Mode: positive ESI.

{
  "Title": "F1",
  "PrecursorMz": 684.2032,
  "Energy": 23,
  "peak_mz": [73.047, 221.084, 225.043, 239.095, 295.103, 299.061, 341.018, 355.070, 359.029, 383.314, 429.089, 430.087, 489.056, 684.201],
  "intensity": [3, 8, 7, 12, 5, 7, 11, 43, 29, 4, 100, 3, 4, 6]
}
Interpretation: Likely siloxane background ion. RT 10.0 min.

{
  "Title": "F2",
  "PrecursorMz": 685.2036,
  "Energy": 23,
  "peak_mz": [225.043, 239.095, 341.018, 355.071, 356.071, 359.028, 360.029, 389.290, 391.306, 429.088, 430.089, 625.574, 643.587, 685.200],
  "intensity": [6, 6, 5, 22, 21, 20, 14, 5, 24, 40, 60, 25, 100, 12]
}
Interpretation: Likely siloxane background ion. This scan alone may not settle the call. The spectrum may be mixed. RT 10.1 min.

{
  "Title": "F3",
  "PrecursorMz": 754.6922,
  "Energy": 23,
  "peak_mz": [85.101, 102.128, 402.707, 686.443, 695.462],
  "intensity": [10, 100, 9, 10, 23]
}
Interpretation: Best ion formula, uncertain: C46H92NO6+. RT 10.0 min.
Peaks:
- 85.101: C6H13+

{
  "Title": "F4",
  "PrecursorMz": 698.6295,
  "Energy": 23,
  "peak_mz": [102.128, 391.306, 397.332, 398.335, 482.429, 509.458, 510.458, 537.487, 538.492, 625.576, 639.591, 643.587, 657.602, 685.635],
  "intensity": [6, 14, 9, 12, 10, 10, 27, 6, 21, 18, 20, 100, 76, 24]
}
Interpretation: Best ion formula, uncertain: C42H84NO6+. RT 10.0 min.
Peaks:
- 391.306: C21H43O6+
- 397.332: C24H45O4+
- 537.487: C34H65O4+
- 625.576: C39H77O5+ loss of C3H7NO
- 639.591: C40H79O5+ loss of C2H5NO
- 643.587: C39H79O6+ loss of C3H5N
- 657.602: C40H81O6+ loss of C2H3N

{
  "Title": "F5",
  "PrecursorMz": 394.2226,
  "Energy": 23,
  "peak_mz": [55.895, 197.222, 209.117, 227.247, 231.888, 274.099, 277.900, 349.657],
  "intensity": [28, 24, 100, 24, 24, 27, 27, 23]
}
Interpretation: Best ion formula, uncertain: C21H32NO6+. RT 10.0 min.

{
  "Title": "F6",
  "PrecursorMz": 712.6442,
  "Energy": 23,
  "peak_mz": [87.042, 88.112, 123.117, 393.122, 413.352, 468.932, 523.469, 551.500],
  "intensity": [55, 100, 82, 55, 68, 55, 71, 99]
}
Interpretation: Ion formula C43H86NO6+; adduct and structure open. This scan alone may not settle the call. RT 9.8 min.

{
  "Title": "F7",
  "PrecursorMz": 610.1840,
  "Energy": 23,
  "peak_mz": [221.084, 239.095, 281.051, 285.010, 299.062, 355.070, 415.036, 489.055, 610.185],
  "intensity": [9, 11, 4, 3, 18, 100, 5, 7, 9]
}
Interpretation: Likely siloxane background ion. RT 9.9 min.

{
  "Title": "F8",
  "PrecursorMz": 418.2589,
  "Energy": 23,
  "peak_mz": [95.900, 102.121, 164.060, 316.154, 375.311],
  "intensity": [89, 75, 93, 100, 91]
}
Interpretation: Best ion formula, uncertain: C24H36NO5+. Some main peaks are unassigned, so the spectrum may be mixed. RT 9.9 min.

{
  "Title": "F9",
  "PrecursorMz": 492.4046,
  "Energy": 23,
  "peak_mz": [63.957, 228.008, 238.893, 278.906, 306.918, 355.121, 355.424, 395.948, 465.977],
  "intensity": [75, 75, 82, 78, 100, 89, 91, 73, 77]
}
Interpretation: Best ion formula, uncertain: C30H54NO4+. This scan alone may not settle the call. Some main peaks are unassigned, so the spectrum may be mixed. RT 9.9 min.

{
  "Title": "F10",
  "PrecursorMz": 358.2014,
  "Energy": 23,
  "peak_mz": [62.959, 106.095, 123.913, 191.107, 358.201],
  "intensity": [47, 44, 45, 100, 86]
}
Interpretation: Best ion formula, uncertain: C21H28NO4+. RT 9.8 min.

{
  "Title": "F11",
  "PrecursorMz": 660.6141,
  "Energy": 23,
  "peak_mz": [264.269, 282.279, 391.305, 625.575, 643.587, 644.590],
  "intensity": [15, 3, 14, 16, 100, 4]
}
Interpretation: Likely inorganic or metal-containing ion. RT 9.8 min.

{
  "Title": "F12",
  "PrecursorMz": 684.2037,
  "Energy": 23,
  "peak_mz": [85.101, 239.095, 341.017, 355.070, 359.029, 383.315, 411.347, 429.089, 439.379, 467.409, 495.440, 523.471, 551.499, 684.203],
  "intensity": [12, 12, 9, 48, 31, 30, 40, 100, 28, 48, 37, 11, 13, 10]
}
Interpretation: Likely siloxane background ion. This scan alone may not settle the call. The spectrum may be mixed. RT 9.9 min.

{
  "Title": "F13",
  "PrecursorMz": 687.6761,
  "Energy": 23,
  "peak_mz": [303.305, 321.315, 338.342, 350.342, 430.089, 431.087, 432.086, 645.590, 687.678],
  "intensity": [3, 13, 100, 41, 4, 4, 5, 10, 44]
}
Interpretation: Tentatively N-[[[(Z)-docos-13-enoyl]amino]methyl]docos-13-enamide, CCCCCCCCC=CCCCCCCCCCCCC(=O)NCNC(=O)CCCCCCCCCCCC=CCCCCCCCC or a related isomer (C45H86N2O2, [M+H]+). RT 9.9 min.
Peaks:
- 321.315: C22H41O+
- 338.342: C22H44NO+
- 350.342: C23H44NO+
- 687.678: precursor

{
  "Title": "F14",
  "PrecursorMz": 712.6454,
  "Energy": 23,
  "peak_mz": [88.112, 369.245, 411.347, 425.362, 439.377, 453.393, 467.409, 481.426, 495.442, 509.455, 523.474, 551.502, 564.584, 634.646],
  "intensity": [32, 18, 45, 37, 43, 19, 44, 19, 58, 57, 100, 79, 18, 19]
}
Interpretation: Ion formula C43H86NO6+; adduct and structure open. Class: Glycerolipids. RT 10.0 min.
Peaks:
- 411.347: C25H47O4+
- 425.362: C26H49O4+
- 439.377: C27H51O4+
- 453.393: C28H53O4+
- 467.409: C29H55O4+
- 481.426: C30H57O4+
- 495.442: C31H59O4+
- 509.455: C32H61O4+
- 551.502: C35H67O4+

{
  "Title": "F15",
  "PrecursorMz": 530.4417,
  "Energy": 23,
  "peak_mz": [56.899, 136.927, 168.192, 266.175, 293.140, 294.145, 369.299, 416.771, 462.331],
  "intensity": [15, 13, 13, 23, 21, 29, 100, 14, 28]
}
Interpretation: Best ion formula, uncertain: C30H60NO6+. Some main peaks are unassigned, so the spectrum may be mixed. RT 9.9 min.

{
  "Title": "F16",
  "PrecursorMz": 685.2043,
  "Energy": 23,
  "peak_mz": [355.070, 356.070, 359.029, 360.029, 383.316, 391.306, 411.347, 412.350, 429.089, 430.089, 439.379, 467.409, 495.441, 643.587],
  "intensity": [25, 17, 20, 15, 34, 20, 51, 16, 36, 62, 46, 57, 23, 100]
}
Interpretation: Likely siloxane background ion. This scan alone may not settle the call. The spectrum may be mixed. RT 9.9 min.

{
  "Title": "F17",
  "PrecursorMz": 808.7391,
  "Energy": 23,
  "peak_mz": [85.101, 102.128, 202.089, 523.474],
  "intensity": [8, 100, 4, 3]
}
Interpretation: Best ion formula, uncertain: C50H98NO6+. RT 9.8 min.
Peaks:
- 85.101: C6H13+
- 102.128: C6H16N+

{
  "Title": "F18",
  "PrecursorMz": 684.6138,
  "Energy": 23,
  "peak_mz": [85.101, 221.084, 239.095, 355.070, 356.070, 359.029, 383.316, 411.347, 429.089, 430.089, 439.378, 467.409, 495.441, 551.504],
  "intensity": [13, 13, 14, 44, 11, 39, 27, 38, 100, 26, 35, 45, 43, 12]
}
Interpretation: Ion formula C41H82NO6+; adduct and structure open. The spectrum may be mixed. RT 9.8 min.

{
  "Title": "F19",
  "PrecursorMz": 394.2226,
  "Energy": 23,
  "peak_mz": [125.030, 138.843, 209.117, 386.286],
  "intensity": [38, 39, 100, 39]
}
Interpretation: Best ion formula, uncertain: C21H32NO6+. Another ion of the same compound would help confirm this. RT 9.8 min.

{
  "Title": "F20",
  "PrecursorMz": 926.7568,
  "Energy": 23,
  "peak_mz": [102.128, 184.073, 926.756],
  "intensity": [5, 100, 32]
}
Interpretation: Likely formula C54H104NO8P ([M+H]+, ion C54H105NO8P+). Class: Glycerophospholipids. RT 9.9 min.
Peaks:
- 102.128: C6H16N+
- 184.073: C5H15NO4P+
- 926.756: precursor

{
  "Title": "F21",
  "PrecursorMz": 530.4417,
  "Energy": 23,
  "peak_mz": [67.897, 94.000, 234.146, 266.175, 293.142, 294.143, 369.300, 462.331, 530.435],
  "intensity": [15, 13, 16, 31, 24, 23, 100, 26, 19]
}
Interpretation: Best ion formula, uncertain: C30H60NO6+. RT 10.1 min.
Peaks:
- 266.175: C15H24NO3+
- 369.300: C22H41O4+

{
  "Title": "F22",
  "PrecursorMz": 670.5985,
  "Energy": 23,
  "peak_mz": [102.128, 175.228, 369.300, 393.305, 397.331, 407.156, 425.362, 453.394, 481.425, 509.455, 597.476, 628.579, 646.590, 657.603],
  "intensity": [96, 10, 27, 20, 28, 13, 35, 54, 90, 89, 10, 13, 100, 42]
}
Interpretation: Ion formula C40H80NO6+; adduct and structure open. Class: Glycerolipids. RT 10.0 min.
Peaks:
- 369.300: C22H41O4+
- 397.331: C24H45O4+
- 425.362: C26H49O4+
- 453.394: C28H53O4+
- 481.425: C30H57O4+
- 509.455: C32H61O4+

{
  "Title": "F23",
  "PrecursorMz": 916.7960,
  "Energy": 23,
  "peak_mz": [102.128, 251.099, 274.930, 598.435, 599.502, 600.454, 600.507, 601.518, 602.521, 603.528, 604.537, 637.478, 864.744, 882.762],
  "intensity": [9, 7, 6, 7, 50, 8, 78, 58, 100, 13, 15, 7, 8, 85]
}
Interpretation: Best ion formula, uncertain: C57H106NO7+. RT 9.9 min.

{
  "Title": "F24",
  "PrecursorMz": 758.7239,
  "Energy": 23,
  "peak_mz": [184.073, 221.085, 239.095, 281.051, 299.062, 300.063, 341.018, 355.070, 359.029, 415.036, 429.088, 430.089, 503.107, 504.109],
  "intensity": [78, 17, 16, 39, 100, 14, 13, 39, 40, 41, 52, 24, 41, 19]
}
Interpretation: Unknown. The spectrum may be mixed. RT 9.8 min.

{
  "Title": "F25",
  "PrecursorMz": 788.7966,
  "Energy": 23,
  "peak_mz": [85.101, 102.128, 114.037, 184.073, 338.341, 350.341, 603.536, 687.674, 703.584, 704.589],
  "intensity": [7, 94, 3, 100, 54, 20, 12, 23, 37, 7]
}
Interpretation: Unknown. RT 9.9 min.

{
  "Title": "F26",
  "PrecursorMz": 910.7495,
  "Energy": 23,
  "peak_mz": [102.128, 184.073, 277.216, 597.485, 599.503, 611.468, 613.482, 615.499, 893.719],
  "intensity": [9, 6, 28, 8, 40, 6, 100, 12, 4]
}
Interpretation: Best ion formula, uncertain: C57H100NO7+. RT 9.9 min.
Peaks:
- 277.216: C18H29O2+
- 599.503: C39H67O4+
- 611.468: C39H63O5+
- 613.482: C39H65O5+
- 615.499: C39H67O5+

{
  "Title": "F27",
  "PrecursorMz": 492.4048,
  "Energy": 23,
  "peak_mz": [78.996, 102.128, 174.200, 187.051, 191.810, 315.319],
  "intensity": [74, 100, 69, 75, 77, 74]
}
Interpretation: Ion formula C30H54NO4+; adduct and structure open. This scan alone may not settle the call. Some main peaks are unassigned, so the spectrum may be mixed. RT 10.0 min.

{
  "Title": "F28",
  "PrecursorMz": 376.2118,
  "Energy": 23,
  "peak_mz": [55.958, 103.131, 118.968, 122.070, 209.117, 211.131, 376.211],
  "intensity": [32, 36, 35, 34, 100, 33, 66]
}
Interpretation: Best ion formula, uncertain: C21H30NO5+. This scan alone may not settle the call. RT 9.9 min.

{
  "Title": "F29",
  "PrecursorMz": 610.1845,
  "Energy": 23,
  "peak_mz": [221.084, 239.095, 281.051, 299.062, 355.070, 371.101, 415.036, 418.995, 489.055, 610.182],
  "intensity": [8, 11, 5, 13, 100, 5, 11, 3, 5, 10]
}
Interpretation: Likely siloxane background ion. RT 10.1 min.

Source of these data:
Species: Homo sapiens
Acquired on: Thermo Orbitrap Exploris 240
Study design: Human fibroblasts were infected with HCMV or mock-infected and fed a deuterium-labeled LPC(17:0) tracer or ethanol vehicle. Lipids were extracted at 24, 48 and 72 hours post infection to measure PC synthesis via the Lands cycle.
Time: 72 hours post infection
Material: cultured fibroblast cells
Strain: HFF-hTERT fibroblasts
Treatment: HCMV infection (TB40/E-GFP)
This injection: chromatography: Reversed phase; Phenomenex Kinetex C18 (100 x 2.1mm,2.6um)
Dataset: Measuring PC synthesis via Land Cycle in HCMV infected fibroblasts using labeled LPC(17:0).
